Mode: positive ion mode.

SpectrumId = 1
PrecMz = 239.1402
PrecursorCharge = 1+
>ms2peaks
<mz>221.129</mz><i>999</i> C12H17N2O2+ loss of H2O
<mz>134.097</mz><i>794</i> C9H12N+ loss of C3H7NO3
<mz>175.124</mz><i>540</i> C11H15N2+ loss of CH2O2 + H2O
<mz>239.139</mz><i>478</i> C12H19N2O3+ precursor
<mz>76.040</mz><i>478</i> C2H6NO2+ loss of C10H13NO
<mz>165.090</mz><i>455</i> C10H13O2+ loss of C2H6N2O
<mz>89.060</mz><i>433</i>
<mz>197.129</mz><i>311</i> C10H17N2O2+ loss of C2H2O
<mz>84.081</mz><i>254</i> C5H10N+ loss of C7H9NO3
<mz>177.054</mz><i>229</i>
<mz>121.101</mz><i>227</i> C9H13+ loss of C3H6N2O3
<mz>222.111</mz><i>223</i> C12H16NO3+ loss of NH3
<mz>91.054</mz><i>220</i> C7H7+ loss of C5H12N2O3
<mz>133.086</mz><i>212</i>
<mz>222.132</mz><i>194</i>
<mz>179.070</mz><i>177</i> C10H11O3+ loss of C2H8N2
<mz>136.076</mz><i>174</i> C8H10NO+ loss of C4H9NO2
<mz>194.081</mz><i>167</i> C10H12NO3+ loss of C2H7N
<mz>61.011</mz><i>106</i>
<mz>165.054</mz><i>106</i> C9H9O3+ loss of C3H10N2
<mz>105.034</mz><i>104</i> C7H5O+ loss of C5H14N2O2
<mz>70.066</mz><i>101</i> C4H8N+ loss of C8H11NO3
<mz>220.070</mz><i>101</i>
<mz>119.085</mz><i>101</i> C9H11+ loss of C3H8N2O3
<mz>193.134</mz><i>100</i> C11H17N2O+ loss of CH2O2
<mz>59.050</mz><i>100</i> C3H7O+ loss of C9H12N2O2
<mz>183.101</mz><i>92</i> C10H15O3+ loss of C2H4N2
<mz>194.027</mz><i>92</i>
$$$$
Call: Ion formula probably C12H19N2O3+. Confidence 0.51. Retention 113 s.

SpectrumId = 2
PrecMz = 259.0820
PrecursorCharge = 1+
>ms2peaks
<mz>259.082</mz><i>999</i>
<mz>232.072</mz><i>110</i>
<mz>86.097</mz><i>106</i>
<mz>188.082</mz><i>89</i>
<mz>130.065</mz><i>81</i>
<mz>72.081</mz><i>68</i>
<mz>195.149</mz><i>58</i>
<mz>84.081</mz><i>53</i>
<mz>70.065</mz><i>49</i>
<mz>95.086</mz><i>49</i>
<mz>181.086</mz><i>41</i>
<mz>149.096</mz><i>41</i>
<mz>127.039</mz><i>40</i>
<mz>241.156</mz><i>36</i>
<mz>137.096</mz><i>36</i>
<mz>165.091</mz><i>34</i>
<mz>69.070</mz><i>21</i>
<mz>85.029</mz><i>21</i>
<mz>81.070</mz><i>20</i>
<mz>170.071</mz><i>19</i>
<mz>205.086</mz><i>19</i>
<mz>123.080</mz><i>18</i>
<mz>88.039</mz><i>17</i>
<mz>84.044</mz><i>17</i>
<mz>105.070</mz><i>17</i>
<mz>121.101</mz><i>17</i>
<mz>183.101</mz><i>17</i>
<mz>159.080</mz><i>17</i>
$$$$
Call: Ion formula probably C12H11N4O3+. This scan alone may not settle the call. Retention 115 s.

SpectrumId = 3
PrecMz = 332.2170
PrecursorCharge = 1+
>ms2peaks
<mz>86.097</mz><i>999</i> C5H12N+
<mz>72.081</mz><i>664</i> C4H10N+
<mz>173.128</mz><i>498</i> C8H17N2O2+ loss of C7H13NO3
<mz>201.123</mz><i>372</i> C9H17N2O3+ loss of C6H13NO2
<mz>149.060</mz><i>336</i> C9H9O2+ loss of C6H21N3O3
<mz>187.144</mz><i>321</i> C9H19N2O2+ loss of C6H11NO3
<mz>74.060</mz><i>316</i> C3H8NO+
<mz>215.140</mz><i>273</i> C10H19N2O3+ loss of C5H11NO2
<mz>254.118</mz><i>263</i>
<mz>233.149</mz><i>249</i> C10H21N2O4+ loss of C5H9NO
<mz>128.107</mz><i>224</i> C7H14NO+
<mz>70.065</mz><i>205</i> C4H8N+
<mz>116.071</mz><i>178</i> C5H10NO2+
<mz>219.134</mz><i>178</i> C9H19N2O4+ loss of C6H11NO
<mz>132.102</mz><i>158</i> C6H14NO2+
<mz>120.081</mz><i>150</i> C8H10N+
<mz>142.123</mz><i>134</i> C8H16NO+ loss of C7H14N2O4
<mz>261.130</mz><i>132</i>
<mz>84.081</mz><i>121</i> C5H10N+
<mz>87.100</mz><i>101</i>
<mz>186.169</mz><i>79</i>
<mz>239.118</mz><i>76</i>
<mz>73.084</mz><i>72</i>
<mz>185.165</mz><i>72</i> C10H21N2O+ loss of C5H9NO4
<mz>110.071</mz><i>70</i> C5H8N3+
<mz>129.102</mz><i>68</i> C6H13N2O+
<mz>118.086</mz><i>68</i> C5H12NO2+
<mz>146.118</mz><i>66</i> C7H16NO2+ loss of C8H14N2O3
$$$$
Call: Ion C15H30N3O5+, likely [M+H]+ of C15H29N3O5; structure open. Confidence 0.97. Retention 115 s.
Ranked candidates for C15H29N3O5 [M+H]+: Leu-Thr-Val, CC(C)CC(N)C(=O)NC(C(=O)NC(C(=O)O)C(C)C)C(C)O (0.07); Val-Thr-Leu, CC(C)CC(NC(=O)C(NC(=O)C(N)C(C)C)C(C)O)C(=O)O (0.07); not listed (0.86)

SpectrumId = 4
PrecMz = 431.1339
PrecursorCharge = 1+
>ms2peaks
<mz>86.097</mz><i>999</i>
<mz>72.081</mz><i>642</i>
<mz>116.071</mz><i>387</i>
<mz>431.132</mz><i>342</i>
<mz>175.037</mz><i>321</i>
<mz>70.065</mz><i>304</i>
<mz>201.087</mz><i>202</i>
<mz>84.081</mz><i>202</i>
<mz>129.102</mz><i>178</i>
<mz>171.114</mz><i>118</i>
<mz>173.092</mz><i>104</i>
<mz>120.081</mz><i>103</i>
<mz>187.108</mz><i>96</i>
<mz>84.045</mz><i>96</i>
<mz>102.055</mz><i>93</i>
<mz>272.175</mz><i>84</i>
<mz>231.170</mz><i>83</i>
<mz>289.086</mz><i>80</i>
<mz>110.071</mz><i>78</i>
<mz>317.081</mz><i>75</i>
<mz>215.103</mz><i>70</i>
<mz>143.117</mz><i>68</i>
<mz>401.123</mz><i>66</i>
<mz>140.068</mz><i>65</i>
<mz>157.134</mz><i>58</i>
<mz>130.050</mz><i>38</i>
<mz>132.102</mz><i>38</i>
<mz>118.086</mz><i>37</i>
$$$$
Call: By mass alone: 120.081 C8H10N+, 116.071 C5H10NO2+, 102.055 C4H8NO2+, 86.097 C5H12N+, 84.081 C5H10N+, 84.045 C4H6NO+, 72.081 C4H10N+, 70.065 C4H8N+. Possible markers: 86.097 (leucine or isoleucine immonium), 84.081 (lysine or pipecolate immonium), 70.065 (proline immonium). No confident formula. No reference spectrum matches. Retention 114 s.

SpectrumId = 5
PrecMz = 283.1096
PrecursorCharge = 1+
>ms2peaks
<mz>188.071</mz><i>999</i> C11H10NO2+ loss of C5H5NO
<mz>146.060</mz><i>542</i> C9H8NO+ loss of C7H7NO2
<mz>189.074</mz><i>123</i>
<mz>96.044</mz><i>106</i> C5H6NO+ loss of C11H9NO2
<mz>70.066</mz><i>79</i> C4H8N+
<mz>144.081</mz><i>74</i> C10H10N+ loss of C6H5NO3
<mz>86.096</mz><i>61</i>
<mz>118.065</mz><i>53</i> C8H8N+ loss of C8H7NO3
<mz>147.064</mz><i>46</i>
<mz>72.081</mz><i>42</i>
<mz>150.092</mz><i>40</i>
<mz>89.060</mz><i>39</i>
<mz>116.071</mz><i>39</i>
<mz>84.081</mz><i>33</i>
<mz>170.060</mz><i>31</i>
$$$$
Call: Ion formula probably C16H15N2O3+. This scan alone may not settle the call. Confidence 0.83. Retention 115 s.
Ranked candidates for C16H15N2O3 [M]+: O=C(O)C(Cc1c[nH]c2ccccc12)[n+]1cccc(O)c1 (in silico) (0.16); not listed (0.84)

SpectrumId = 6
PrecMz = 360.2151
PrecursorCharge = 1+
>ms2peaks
<mz>72.081</mz><i>999</i> C4H10N+
<mz>86.097</mz><i>913</i> C5H12N+
<mz>229.118</mz><i>303</i> C10H17N2O4+ loss of C6H13NO2
<mz>70.065</mz><i>249</i> C4H8N+
<mz>201.123</mz><i>234</i> C9H17N2O3+ loss of C7H13NO3
<mz>243.134</mz><i>230</i> C11H19N2O4+ loss of C5H11NO2
<mz>215.139</mz><i>153</i> C10H19N2O3+ loss of C6H11NO3
<mz>102.055</mz><i>138</i> C4H8NO2+
<mz>116.071</mz><i>125</i> C5H10NO2+
<mz>231.171</mz><i>105</i> C11H23N2O3+ loss of C5H7NO3
<mz>132.102</mz><i>98</i> C6H14NO2+
<mz>197.128</mz><i>93</i> C10H17N2O2+ loss of C6H13NO4
<mz>120.081</mz><i>86</i> C8H10N+
<mz>129.102</mz><i>82</i> C6H13N2O+
<mz>84.081</mz><i>79</i> C5H10N+
<mz>84.044</mz><i>76</i> C4H6NO+
<mz>183.113</mz><i>75</i> C9H15N2O2+ loss of C7H15NO4
<mz>143.117</mz><i>59</i> C7H15N2O+
<mz>217.136</mz><i>56</i>
<mz>85.029</mz><i>55</i> C4H5O2+
<mz>87.100</mz><i>45</i>
<mz>130.050</mz><i>40</i>
<mz>118.086</mz><i>37</i>
<mz>244.137</mz><i>37</i>
<mz>230.120</mz><i>36</i>
<mz>213.123</mz><i>36</i>
<mz>110.071</mz><i>35</i>
<mz>55.055</mz><i>35</i>
$$$$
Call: Ion formula probably C16H30N3O6+. This scan alone may not settle the call. Confidence 0.68. Retention 116 s.

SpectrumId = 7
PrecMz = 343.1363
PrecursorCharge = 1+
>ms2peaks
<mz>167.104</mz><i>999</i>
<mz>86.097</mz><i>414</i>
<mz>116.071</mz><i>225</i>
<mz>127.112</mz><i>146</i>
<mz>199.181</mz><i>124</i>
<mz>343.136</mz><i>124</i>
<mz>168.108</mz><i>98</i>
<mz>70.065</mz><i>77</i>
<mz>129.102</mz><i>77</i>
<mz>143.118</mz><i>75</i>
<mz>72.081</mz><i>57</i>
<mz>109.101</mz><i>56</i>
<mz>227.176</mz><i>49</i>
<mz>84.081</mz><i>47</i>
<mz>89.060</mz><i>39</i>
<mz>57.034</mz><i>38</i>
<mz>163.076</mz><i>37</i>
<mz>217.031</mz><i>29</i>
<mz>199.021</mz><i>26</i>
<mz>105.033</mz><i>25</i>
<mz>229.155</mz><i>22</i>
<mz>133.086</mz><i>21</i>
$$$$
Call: Neutral losses: C6H8O6 to 167.104. By mass alone: 116.071 C5H10NO2+, 109.101 C8H13+, 86.097 C5H12N+, 72.081 C4H10N+, 70.065 C4H8N+. Possible markers: 86.097 (leucine or isoleucine immonium). No confident formula. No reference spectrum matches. Retention 116 s.

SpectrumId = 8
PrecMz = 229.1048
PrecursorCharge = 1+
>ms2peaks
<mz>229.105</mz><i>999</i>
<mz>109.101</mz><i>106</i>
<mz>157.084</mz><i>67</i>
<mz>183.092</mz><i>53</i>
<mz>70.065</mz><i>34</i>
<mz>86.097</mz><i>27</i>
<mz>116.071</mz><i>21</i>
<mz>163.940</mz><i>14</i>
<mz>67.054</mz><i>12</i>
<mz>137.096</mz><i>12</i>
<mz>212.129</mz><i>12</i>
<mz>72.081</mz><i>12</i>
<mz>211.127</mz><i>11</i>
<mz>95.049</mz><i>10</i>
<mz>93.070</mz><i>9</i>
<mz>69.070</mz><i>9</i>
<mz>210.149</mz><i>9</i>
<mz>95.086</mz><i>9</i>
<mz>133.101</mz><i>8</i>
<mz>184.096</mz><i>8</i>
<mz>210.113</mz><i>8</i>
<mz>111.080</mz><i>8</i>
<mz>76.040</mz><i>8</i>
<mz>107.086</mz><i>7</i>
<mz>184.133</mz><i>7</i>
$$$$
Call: By mass alone: 93.070 C7H9+, 86.097 C5H12N+, 76.040 C2H6NO2+, 72.081 C4H10N+, 70.065 C4H8N+, 69.070 C5H9+, 67.054 C5H7+. Possible markers: 86.097 (leucine or isoleucine immonium), 70.065 (proline immonium). No confident formula. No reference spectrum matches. Retention 116 s.

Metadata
Organism: Mus musculus
Acquired on: Q Exactive
Preparation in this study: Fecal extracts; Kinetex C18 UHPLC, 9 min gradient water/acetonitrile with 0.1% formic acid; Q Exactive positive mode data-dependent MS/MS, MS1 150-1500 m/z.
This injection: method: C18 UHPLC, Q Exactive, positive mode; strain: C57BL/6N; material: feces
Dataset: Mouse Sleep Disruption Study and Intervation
